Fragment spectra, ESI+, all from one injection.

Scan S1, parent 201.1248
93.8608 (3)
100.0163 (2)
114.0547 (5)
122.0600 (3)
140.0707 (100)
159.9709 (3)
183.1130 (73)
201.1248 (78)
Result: Low-mass fragments fit 140.0707 C7H10NO2+, 114.0547 C5H8NO2+. Formula: undetermined. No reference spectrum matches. Retention 144 s.

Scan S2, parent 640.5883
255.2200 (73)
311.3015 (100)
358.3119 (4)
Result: Tentative composition C39H78NO5+. Much of the strong signal is not assigned to this ion. Retention 1306 s.

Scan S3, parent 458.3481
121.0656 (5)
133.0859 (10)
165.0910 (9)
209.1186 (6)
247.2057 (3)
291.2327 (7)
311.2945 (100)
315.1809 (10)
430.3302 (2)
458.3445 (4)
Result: Tentative composition C25H48NO6+. Retention 631 s.
Peak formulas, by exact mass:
  121.0656 C8H9O+
  165.0910 C10H13O2+
  311.2945 C20H39O2+
  315.1809 C16H27O6+
  458.3445 precursor
Possible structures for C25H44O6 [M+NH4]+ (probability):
  CCCCCCCCCc1ccc(OCCOCCOCCOCCOCCO)cc1 0.13
  not listed 0.87

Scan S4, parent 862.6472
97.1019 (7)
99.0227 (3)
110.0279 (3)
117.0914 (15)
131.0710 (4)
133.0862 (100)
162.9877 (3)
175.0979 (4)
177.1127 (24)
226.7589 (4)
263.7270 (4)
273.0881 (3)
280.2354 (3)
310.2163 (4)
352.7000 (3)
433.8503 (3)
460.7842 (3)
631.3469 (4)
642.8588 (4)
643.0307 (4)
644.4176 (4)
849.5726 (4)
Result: Low-mass fragments fit 133.0862 C6H13O3+, 117.0914 C6H13O2+, 97.1019 C7H13+. Formula: undetermined. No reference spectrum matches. Retention 529 s.

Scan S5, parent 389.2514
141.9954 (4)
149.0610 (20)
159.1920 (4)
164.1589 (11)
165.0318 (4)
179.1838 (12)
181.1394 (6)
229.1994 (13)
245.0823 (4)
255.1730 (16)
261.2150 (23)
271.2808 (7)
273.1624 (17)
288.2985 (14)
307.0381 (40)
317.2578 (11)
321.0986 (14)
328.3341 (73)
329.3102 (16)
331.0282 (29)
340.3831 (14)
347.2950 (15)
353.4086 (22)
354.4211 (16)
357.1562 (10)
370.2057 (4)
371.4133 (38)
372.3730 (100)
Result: Ion formula C18H38NaO7+; adduct and structure open. Another ion of the same compound would help confirm this. Much of the strong signal is not assigned to this ion. Retention 189 s.

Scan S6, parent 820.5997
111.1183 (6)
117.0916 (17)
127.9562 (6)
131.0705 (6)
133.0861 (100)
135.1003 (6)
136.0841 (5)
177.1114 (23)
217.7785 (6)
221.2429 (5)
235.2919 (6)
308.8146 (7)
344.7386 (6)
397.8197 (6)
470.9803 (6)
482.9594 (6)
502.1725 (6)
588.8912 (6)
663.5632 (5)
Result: Low-mass fragments fit 133.0861 C6H13O3+, 131.0705 C6H11O3+, 117.0916 C6H13O2+. Formula: undetermined. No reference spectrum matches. Retention 415 s.

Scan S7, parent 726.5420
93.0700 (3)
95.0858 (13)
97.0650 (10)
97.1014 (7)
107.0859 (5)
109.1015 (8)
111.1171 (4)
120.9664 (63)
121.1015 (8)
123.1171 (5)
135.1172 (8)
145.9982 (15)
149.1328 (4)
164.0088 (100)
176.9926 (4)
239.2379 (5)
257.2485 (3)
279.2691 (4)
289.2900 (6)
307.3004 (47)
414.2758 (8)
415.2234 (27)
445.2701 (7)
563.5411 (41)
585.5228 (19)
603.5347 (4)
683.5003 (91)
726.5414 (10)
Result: C39H78NNaO7P+; most likely C39H78NO7P as [M+Na]+. No structure assigned. Retention 1387 s.
Peak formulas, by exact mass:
  95.0858 C7H11+
  97.0650 C6H9O+
  97.1014 C7H13+
  107.0859 C8H11+
  109.1015 C8H13+
  121.1015 C9H13+
  123.1171 C9H15+
  135.1172 C10H15+
  145.9982 C2H6NNaO3P+
  164.0088 C2H8NNaO4P+
  176.9926 C3H7NaO5P+
  239.2379 C16H31O+
  289.2900 C21H37+
  307.3004 C21H39O+
  415.2234 C19H37NaO6P+
  445.2701 C21H43NaO6P+
  563.5411 C37H71O3+
  585.5228 C37H70NaO3+
  603.5347 C37H72NaO4+
  683.5003 C37H73NaO7P+ (loss of C2H5N)
  726.5414 precursor

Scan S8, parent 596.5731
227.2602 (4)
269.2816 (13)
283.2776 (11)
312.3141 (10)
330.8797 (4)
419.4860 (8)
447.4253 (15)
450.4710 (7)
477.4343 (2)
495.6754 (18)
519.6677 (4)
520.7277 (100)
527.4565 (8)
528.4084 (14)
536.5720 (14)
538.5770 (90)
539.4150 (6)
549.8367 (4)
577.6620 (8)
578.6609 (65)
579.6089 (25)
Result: Likely inorganic or metal-containing ion. Retention 1256 s.

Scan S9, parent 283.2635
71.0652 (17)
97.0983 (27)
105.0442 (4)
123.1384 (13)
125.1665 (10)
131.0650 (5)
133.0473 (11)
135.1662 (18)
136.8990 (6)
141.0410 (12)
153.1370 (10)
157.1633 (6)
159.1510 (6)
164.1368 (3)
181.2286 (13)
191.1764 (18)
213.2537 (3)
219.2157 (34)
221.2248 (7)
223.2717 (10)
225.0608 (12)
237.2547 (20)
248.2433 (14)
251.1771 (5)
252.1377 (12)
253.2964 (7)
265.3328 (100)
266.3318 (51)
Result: Tentative composition C18H35O2+. Much of the strong signal is not assigned to this ion. Retention 527 s.

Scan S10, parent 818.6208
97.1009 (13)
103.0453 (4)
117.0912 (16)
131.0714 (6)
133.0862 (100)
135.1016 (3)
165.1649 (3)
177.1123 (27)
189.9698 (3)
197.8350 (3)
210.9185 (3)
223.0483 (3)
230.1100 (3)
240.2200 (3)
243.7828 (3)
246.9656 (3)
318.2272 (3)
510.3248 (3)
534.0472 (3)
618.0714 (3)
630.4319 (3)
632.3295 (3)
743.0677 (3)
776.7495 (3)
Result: C41H88NO14+; most likely C41H84O14 as [M+NH4]+. No structure assigned. Retention 537 s.
Peak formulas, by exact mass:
  97.1009 C7H13+
  117.0912 C6H13O2+
  133.0862 C6H13O3+
  177.1123 C8H17O4+
Possible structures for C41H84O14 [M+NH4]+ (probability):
  CCCCCCCCCCCCCCCOCCOCCOCCOCCOCCOCCOCCOCCOCCOCCOCCOCCOCCO 0.43
  not listed 0.57

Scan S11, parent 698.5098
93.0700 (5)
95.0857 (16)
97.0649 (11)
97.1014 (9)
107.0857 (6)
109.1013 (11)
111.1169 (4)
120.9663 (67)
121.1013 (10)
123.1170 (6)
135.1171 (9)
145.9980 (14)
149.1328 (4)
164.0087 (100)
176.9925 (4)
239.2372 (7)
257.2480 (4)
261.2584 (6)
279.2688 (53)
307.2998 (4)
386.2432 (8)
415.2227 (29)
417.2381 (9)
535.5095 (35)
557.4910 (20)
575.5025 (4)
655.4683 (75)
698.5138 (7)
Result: C37H74NNaO7P+; most likely C37H74NO7P as [M+Na]+. No structure assigned. Retention 1309 s.
Peak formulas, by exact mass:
  93.0700 C7H9+
  95.0857 C7H11+
  97.0649 C6H9O+
  97.1014 C7H13+
  107.0857 C8H11+
  109.1013 C8H13+
  111.1169 C8H15+
  121.1013 C9H13+
  123.1170 C9H15+
  135.1171 C10H15+
  145.9980 C2H6NNaO3P+
  164.0087 C2H8NNaO4P+
  176.9925 C3H7NaO5P+
  239.2372 C16H31O+
  261.2584 C19H33+
  279.2688 C19H35O+
  307.2998 C21H39O+
  386.2432 C18H38NNaO4P+
  415.2227 C19H37NaO6P+
  417.2381 C19H39NaO6P+
  535.5095 C35H67O3+
  557.4910 C35H66NaO3+
  575.5025 C35H68NaO4+
  655.4683 C35H69NaO7P+ (loss of C2H5N)
  698.5138 precursor

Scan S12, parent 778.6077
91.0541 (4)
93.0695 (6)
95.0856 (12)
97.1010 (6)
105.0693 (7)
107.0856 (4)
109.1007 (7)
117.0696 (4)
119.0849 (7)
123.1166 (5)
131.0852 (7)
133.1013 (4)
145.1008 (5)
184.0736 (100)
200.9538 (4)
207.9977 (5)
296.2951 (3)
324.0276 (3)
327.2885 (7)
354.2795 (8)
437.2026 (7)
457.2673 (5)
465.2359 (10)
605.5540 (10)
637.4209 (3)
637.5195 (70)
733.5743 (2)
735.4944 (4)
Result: Low-mass fragments fit 131.0852 C10H11+, 109.1007 C8H13+, 97.1010 C7H13+, 95.0856 C7H11+, 93.0695 C7H9+. Formula: undetermined. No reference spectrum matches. Retention 1166 s.

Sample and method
Organism or sample type: Homo sapiens
MS platform: LTQ Orbitrap Velos
Time: 48 h
Treatment: viral protein E plasmid
Material: cells
Strain: HEK293T
Dataset: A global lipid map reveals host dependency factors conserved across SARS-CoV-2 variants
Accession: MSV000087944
